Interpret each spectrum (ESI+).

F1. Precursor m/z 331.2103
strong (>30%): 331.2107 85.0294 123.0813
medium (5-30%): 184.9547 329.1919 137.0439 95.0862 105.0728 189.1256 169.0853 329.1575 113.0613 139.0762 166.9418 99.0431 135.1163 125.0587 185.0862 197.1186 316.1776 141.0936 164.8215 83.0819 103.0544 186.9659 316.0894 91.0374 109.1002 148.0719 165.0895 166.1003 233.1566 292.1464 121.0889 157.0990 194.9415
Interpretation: Low-mass fragments fit 113.0613 C6H9O2+, 103.0544 C8H7+, 95.0862 C7H11+, 85.0294 C4H5O2+. Retention 146 s.

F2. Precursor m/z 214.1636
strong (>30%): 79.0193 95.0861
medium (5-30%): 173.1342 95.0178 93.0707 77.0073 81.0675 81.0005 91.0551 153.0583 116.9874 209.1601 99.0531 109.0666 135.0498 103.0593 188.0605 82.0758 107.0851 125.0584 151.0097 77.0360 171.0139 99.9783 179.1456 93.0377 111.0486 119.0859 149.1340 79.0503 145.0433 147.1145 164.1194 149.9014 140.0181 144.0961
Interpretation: Low-mass fragments fit 95.0861 C7H11+. Retention 151 s.

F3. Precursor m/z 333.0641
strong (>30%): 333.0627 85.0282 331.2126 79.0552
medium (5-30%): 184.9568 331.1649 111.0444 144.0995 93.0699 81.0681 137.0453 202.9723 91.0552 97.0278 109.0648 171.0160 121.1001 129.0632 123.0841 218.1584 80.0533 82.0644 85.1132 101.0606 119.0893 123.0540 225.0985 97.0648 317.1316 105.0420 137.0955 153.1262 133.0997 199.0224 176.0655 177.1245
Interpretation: Likely Sulfadimethoxine, COc1cc(NS(=O)(=O)c2ccc(N)cc2)nc(OC)n1 or a close isomer (C12H14N4O4S, [M+Na]+). This ion alone may not settle the call. Estimated probability 0.70. Retention 148 s.
Assigned peaks: 333.0627 precursor | 225.0985 C9H13N4O3+ | 199.0224 C7H4N4NaO2+ | 137.0955 C9H13O+ | 137.0453 C5H5N4O+ | 111.0444 C6H7O2+ | 109.0648 C7H9O+ | 101.0606 C5H9O2+ | 97.0648 C6H9O+ | 97.0278 C5H5O2+ | 93.0699 C7H9+ | 91.0552 C7H7+ | 85.0282 C4H5O2+ | 82.0644 C5H8N+ | 79.0552 C6H7+

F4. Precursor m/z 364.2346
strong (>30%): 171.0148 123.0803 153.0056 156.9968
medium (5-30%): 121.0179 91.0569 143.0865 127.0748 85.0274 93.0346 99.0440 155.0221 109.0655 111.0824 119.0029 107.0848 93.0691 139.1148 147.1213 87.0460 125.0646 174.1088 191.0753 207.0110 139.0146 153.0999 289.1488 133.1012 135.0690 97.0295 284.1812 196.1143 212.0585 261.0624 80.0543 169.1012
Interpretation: Low-mass fragments fit 143.0865 C11H11+, 133.1012 C10H13+, 97.0295 C5H5O2+. Retention 152 s.

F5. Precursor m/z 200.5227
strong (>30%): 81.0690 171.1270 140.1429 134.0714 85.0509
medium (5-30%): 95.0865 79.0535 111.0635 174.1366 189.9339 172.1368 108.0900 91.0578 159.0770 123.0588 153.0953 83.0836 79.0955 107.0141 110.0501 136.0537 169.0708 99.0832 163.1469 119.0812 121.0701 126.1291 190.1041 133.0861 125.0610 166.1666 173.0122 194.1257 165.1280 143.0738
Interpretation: No annotation. Retention 148 s.

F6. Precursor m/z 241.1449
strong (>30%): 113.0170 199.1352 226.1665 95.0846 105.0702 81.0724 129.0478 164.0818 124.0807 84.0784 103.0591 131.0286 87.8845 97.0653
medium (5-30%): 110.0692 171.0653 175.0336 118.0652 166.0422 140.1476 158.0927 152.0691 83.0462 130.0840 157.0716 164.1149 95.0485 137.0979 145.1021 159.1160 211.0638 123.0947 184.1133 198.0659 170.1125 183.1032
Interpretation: Losses from the precursor: C2H2O to 199.1352. Low-mass fragments fit 118.0652 C8H8N+, 105.0702 C8H9+. Retention 147 s.

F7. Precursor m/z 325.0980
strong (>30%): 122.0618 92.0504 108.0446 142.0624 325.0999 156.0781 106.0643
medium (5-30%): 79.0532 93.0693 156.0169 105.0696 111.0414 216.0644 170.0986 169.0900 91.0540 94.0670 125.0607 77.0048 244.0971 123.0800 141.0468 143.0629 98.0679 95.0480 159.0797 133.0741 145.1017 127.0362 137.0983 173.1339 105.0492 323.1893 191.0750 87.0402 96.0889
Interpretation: Ion C13H17N4O4S+, likely [M+H]+ of C13H16N4O4S; structure open. A better scan would help confirm this. Estimated probability 0.75. Retention 153 s.
Candidates for C13H16N4O4S [M+H]+, with the chance of each: 0.15 CCOc1ncnc(NS(=O)(=O)c2ccc(N)cc2)c1OC | 0.85 other
Assigned peaks: 325.0999 precursor | 159.0797 C11H11O+ | 145.1017 C11H13+ | 141.0468 C6H9N2S+ | 125.0607 C7H9O2+ | 123.0800 C8H11O+ | 108.0446 C6H6NO+ | 106.0643 C7H8N+ | 105.0696 C8H9+ | 105.0492 C3H9N2S+ | 93.0693 C7H9+ | 92.0504 C6H6N+ | 91.0540 C7H7+ | 79.0532 C6H7+ | 77.0048 C2H5OS+

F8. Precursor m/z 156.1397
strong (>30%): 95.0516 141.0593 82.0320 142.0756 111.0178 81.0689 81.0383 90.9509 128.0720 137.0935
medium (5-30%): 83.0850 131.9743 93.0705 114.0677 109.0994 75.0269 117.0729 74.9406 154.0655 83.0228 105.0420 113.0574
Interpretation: Best ion formula, uncertain: C9H18NO+. A better scan would help confirm this. Much of the strong signal is not assigned to this ion. Retention 150 s.

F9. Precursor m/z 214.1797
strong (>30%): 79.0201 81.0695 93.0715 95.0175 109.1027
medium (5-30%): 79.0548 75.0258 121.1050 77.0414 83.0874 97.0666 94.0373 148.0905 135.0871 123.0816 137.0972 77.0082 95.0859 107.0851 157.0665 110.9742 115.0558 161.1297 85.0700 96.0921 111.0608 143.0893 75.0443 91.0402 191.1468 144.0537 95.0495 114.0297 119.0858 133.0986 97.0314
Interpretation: Best ion formula, uncertain: C12H24NO2+. Much of the strong signal is not assigned to this ion. Retention 153 s.

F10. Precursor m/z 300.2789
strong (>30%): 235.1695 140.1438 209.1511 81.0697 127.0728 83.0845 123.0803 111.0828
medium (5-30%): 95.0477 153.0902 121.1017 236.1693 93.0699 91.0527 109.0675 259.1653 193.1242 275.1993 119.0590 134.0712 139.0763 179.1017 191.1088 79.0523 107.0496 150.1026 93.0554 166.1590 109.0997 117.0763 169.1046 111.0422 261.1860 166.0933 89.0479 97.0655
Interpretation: Low-mass fragments fit 93.0699 C7H9+, 83.0845 C6H11+. Retention 146 s.

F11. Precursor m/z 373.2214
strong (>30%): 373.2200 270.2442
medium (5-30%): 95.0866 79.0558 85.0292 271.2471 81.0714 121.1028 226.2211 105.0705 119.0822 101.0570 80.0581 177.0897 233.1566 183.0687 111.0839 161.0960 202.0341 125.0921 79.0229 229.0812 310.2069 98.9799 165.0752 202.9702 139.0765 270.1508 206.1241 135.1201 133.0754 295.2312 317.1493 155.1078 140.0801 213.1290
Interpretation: Best ion formula, uncertain: C19H33O7+. A better scan would help confirm this. Retention 154 s.

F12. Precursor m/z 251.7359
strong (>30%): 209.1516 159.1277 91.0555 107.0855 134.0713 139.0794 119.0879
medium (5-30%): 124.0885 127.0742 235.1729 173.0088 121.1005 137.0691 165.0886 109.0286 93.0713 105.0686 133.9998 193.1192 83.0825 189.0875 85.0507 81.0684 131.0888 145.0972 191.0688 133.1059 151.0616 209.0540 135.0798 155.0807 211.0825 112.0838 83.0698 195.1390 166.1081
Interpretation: Unassigned. Retention 154 s.

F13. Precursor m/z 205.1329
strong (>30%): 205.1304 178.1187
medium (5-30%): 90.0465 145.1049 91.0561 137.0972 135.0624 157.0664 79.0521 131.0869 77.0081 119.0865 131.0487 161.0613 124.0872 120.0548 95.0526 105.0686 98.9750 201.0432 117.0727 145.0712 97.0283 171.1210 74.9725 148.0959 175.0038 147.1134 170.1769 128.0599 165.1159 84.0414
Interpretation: Low-mass fragments fit 137.0972 C9H13O+, 119.0865 C9H11+. Retention 153 s.

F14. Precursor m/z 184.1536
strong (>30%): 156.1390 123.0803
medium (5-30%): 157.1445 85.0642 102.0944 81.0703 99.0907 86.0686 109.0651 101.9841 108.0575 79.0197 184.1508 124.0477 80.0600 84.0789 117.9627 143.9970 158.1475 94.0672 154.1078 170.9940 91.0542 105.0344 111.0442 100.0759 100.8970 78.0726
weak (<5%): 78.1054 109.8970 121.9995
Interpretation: Low-mass fragments fit 99.0907 C5H11N2+. Retention 149 s.

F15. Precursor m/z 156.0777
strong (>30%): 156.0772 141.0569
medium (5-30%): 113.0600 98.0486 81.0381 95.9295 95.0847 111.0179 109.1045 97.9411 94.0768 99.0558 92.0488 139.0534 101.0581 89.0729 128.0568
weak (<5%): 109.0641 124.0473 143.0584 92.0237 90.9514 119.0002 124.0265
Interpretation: The ion is C6H10N3O2+. A better scan would help confirm this. Retention 148 s.

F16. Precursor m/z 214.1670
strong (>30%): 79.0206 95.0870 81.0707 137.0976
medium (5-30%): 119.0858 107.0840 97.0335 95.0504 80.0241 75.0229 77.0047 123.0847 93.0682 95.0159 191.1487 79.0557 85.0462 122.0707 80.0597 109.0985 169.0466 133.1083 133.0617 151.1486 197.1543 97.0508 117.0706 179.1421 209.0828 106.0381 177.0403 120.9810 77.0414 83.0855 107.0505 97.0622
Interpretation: No annotation. Retention 152 s.

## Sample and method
Organism: Mus musculus
Mass spectrometer: maXis
Study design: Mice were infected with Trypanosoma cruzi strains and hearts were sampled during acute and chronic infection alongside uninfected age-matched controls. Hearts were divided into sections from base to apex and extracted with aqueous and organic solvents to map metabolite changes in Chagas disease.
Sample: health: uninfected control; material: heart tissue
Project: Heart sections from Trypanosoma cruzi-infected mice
